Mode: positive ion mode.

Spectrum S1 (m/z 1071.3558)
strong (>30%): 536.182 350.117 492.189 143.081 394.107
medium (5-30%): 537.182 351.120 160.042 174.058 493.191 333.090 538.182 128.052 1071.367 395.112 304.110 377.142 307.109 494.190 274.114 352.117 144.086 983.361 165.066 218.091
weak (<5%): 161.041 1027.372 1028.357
Ion formula probably C46H59N10O16S2+. Estimated probability 0.87. tR 201 s.
Assigned peaks: 1027.372 C45H59N10O16S+ loss of CS; 174.058 C7H12NO2S+; 160.042 C6H10NO2S+; 143.081 C6H11N2O2+; 128.052 C6H10NS+

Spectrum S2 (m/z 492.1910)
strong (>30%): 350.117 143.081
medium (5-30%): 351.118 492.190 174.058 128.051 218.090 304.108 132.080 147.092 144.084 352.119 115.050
Likely CCN1CCN(C(=O)NC(C(=O)NCC2NC(C(=O)O)C(C)(C)S2)c2ccccc2)C(=O)C1=O (C22H29N5O6S, [M+H]+). Class: Carboxylic acids and derivatives. Estimated probability 0.77. tR 202 s.
Assigned peaks: 492.190 precursor; 218.090 C11H12N3O2+; 174.058 C7H12NO2S+ from *CC1NC(C(=O)O)C(C)(C)S1; 143.081 C6H11N2O2+ from *N1CCN(CC)C(=O)C1=O; 132.080 C9H10N+; 128.051 C6H10NS+; 115.050 C4H7N2O2+
Chance of each structure for C22H29N5O6S [M+H]+: CCN1CCN(C(=O)NC(C(=O)NCC2NC(C(=O)O)C(C)(C)S2)c2ccccc2)C(=O)C1=O 0.77; something else 0.23

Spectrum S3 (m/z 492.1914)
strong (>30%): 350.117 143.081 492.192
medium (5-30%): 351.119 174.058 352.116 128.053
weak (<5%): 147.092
Likely CCN1CCN(C(=O)NC(C(=O)NCC2NC(C(=O)O)C(C)(C)S2)c2ccccc2)C(=O)C1=O (C22H29N5O6S, [M+H]+). Class: Carboxylic acids and derivatives. Estimated probability 0.77. tR 203 s.
Assigned peaks: 492.192 precursor; 352.116 C20H18NO5+; 174.058 C7H12NO2S+ from *CC1NC(C(=O)O)C(C)(C)S1; 147.092 C9H11N2+; 143.081 C6H11N2O2+ from *N1CCN(CC)C(=O)C1=O; 128.053 C6H10NS+
Chance of each structure for C22H29N5O6S [M+H]+: CCN1CCN(C(=O)NC(C(=O)NCC2NC(C(=O)O)C(C)(C)S2)c2ccccc2)C(=O)C1=O 0.77; something else 0.23

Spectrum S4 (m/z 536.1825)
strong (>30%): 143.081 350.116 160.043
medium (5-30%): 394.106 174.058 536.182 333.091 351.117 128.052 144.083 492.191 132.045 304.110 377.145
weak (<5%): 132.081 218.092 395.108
[M+H]+ of C23H29N5O8S; probably CCN1CCN(C(=O)NC(C(=O)NC(C(=O)O)C2NC(C(=O)O)C(C)(C)S2)c2ccccc2)C(=O)C1=O or a near isomer. Class: Carboxylic acids and derivatives. Estimated probability 0.75. tR 203 s.
Assigned peaks: 536.182 precursor; 492.191 C22H30N5O6S+ loss of CO2; 350.116 C16H20N3O4S+; 304.110 C15H18N3O2S+; 218.092 C11H12N3O2+; 174.058 C7H12NO2S+; 160.043 C6H10NO2S+; 143.081 C6H11N2O2+; 128.052 C6H10NS+
Chance of each structure for C23H29N5O8S [M+H]+: CCN1CCN(C(=O)NC(C(=O)NC(C(=O)O)C2NC(C(=O)O)C(C)(C)S2)c2ccccc2)C(=O)C1=O 0.75; something else 0.25

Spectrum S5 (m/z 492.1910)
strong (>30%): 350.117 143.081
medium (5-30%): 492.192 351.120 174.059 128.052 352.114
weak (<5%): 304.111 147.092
Likely CCN1CCN(C(=O)NC(C(=O)NCC2NC(C(=O)O)C(C)(C)S2)c2ccccc2)C(=O)C1=O (C22H29N5O6S, [M+H]+). Class: Carboxylic acids and derivatives. Estimated probability 0.77. tR 204 s.
Assigned peaks: 492.192 precursor; 352.114 C20H18NO5+; 304.111 C15H18N3O2S+; 147.092 C9H11N2+; 143.081 C6H11N2O2+ from *N1CCN(CC)C(=O)C1=O; 128.052 C6H10NS+
Chance of each structure for C22H29N5O6S [M+H]+: CCN1CCN(C(=O)NC(C(=O)NCC2NC(C(=O)O)C(C)(C)S2)c2ccccc2)C(=O)C1=O 0.77; something else 0.23

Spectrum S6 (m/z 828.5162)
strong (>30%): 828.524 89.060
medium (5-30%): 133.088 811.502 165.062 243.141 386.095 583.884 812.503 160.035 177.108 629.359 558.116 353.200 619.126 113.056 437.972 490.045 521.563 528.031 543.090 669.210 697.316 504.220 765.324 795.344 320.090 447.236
By mass alone: 89.060 C4H9O2+. Commonly read as 89.060 (polyethylene glycol unit), though other structures fit. No formula scored well. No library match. tR 206 s.

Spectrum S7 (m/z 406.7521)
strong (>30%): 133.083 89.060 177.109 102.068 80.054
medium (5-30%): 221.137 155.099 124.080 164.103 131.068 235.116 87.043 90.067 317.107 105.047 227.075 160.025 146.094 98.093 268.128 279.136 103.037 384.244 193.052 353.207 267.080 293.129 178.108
By mass alone: 89.060 C4H9O2+, 87.043 C4H7O2+. Commonly read as 89.060 (polyethylene glycol unit), though other structures fit. No formula scored well. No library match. tR 206 s.

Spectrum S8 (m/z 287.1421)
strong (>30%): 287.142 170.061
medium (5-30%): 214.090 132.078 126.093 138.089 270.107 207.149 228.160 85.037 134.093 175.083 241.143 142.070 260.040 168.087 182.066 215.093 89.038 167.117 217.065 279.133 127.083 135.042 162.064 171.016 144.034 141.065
By mass alone: 167.117 C9H15N2O+, 89.038 C7H5+. No formula scored well. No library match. tR 207 s.

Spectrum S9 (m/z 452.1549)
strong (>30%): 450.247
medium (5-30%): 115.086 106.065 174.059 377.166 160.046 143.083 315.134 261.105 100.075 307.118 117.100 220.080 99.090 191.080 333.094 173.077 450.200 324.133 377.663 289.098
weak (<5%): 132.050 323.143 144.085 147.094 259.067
By mass alone: 115.086 C5H11N2O+, 106.065 C7H8N+, 99.090 C5H11N2+. No formula scored well. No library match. tR 208 s.

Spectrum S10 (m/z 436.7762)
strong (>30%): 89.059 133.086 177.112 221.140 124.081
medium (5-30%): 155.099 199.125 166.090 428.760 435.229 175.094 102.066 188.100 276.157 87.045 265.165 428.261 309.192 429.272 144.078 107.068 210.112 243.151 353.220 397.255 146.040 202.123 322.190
By mass alone: 133.086 C6H13O3+, 89.059 C4H9O2+. Commonly read as 133.086 (polyethylene glycol unit), 89.059 (polyethylene glycol unit), though other structures fit. No formula scored well. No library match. tR 208 s.

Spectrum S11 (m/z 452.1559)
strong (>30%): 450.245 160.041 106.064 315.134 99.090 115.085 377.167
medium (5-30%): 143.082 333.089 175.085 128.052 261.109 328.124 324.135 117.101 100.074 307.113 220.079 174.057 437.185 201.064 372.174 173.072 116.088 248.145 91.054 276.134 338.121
By mass alone: 117.101 C5H13N2O+, 99.090 C5H11N2+, 91.054 C7H7+. No formula scored well. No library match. tR 209 s.

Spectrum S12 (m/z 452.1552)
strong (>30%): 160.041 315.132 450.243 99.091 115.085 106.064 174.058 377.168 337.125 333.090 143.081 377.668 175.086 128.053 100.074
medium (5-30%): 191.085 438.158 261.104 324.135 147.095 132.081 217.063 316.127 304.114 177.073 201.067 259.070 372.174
By mass alone: 132.081 C9H10N+, 115.085 C5H11N2O+, 106.064 C7H8N+, 99.091 C5H11N2+. No formula scored well. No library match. tR 209 s.

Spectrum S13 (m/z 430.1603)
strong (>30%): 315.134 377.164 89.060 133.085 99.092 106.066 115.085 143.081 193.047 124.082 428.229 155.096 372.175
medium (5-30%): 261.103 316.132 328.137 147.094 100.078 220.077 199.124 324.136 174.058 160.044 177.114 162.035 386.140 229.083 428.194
By mass alone: 143.081 C6H11N2O2+, 106.066 C7H8N+, 99.092 C5H11N2+, 89.060 C4H9O2+. Commonly read as 89.060 (polyethylene glycol unit), though other structures fit. No formula scored well. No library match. tR 210 s.

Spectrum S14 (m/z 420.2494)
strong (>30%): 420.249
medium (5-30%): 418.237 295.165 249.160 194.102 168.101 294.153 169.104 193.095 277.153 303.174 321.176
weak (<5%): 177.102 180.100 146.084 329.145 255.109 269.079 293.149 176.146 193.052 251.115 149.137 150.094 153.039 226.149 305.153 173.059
Ion formula probably C22H34N3O5+. A better scan would help confirm this. Estimated probability 0.73. tR 210 s.
Assigned peaks: 420.249 precursor; 305.153 C21H21O2+; 295.165 C15H23N2O4+; 293.149 C15H21N2O4+; 277.153 C15H21N2O3+; 255.109 C12H17NO5+•; 251.115 C13H17NO4+•; 249.160 C14H21N2O2+; 194.102 C7H16NO5+; 193.052 C13H7NO+•; 180.100 C10H14NO2+; 177.102 C10H13N2O+; 173.059 C11H9O2+; 168.101 C9H14NO2+; 146.084 C9H10N2+•

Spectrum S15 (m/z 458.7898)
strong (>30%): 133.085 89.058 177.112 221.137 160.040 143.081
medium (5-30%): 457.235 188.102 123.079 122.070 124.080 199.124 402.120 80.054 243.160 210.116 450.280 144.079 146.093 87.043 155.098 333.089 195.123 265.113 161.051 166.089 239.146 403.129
By mass alone: 143.081 C6H11N2O2+, 87.043 C4H7O2+. No formula scored well. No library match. tR 211 s.

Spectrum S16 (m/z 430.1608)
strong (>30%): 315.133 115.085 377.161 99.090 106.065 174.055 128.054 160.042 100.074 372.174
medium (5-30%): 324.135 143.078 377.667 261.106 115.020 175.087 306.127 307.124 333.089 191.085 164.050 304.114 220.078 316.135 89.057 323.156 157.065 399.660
By mass alone: 115.085 C5H11N2O+, 106.065 C7H8N+. No formula scored well. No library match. tR 212 s.

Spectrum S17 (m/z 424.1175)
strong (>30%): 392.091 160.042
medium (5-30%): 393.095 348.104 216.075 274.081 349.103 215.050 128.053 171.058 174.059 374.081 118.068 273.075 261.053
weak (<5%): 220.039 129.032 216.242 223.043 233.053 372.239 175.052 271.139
Neutral losses: CH4O to 392.091. Tentative formulas, best first: C18H22N3O7S+ (87% of fragment height). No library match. tR 212 s.

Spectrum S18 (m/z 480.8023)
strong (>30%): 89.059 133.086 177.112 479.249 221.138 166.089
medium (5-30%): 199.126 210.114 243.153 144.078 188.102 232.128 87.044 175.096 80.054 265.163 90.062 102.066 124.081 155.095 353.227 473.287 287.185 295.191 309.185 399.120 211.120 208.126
By mass alone: 133.086 C6H13O3+, 89.059 C4H9O2+, 87.044 C4H7O2+. Commonly read as 133.086 (polyethylene glycol unit), 89.059 (polyethylene glycol unit), though other structures fit. No formula scored well. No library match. tR 214 s.

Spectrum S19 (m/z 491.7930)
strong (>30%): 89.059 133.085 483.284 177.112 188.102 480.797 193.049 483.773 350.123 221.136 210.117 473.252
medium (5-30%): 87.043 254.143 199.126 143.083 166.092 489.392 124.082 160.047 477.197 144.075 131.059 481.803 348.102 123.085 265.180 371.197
By mass alone: 144.075 C5H10N3O2+, 131.059 C8H7N2+, 89.059 C4H9O2+, 87.043 C4H7O2+. Commonly read as 89.059 (polyethylene glycol unit), though other structures fit. No formula scored well. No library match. tR 214 s.

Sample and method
Species: Homo sapiens
Acquired on: maXis
Study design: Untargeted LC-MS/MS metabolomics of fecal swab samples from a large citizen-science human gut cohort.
Material: feces
Clinical group: unhealthy (not otherwise specified)
Extract: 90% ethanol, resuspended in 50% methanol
Data set: AmericanGut3K dataset
Keywords: Fecal
